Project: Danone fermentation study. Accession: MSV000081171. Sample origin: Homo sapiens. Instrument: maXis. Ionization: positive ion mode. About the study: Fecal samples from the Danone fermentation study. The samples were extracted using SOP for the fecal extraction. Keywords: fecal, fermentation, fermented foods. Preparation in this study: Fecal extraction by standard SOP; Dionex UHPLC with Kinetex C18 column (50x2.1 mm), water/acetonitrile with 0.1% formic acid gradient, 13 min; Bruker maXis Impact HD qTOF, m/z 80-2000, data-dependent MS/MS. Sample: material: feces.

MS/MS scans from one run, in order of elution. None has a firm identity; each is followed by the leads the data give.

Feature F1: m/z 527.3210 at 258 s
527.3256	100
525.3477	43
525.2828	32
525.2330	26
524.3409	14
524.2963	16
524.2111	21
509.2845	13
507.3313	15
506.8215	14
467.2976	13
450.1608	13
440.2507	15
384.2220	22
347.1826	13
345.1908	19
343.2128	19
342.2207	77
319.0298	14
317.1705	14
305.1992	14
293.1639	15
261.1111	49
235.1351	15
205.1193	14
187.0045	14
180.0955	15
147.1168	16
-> Mass differences fit C2H4O2 to 467.2976.

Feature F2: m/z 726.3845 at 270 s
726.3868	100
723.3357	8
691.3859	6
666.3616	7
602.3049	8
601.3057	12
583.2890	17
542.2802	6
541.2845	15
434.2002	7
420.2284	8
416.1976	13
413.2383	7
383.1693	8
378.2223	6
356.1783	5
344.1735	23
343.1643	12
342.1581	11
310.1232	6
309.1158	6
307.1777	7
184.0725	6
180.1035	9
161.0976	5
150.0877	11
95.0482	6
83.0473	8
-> Mass differences fit C2H4O2 to 666.3616.

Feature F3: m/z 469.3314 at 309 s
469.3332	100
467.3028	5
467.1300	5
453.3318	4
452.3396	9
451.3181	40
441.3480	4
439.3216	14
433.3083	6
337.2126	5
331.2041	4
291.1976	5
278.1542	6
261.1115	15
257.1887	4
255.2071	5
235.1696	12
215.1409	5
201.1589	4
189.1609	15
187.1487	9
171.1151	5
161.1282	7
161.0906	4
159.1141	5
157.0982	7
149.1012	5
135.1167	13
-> Mass differences fit H2O to 451.3181, 2 H2O to 433.3083. Low-mass fragments fit 171.1151 C13H15+, 161.0906 C6H13N2O3+.
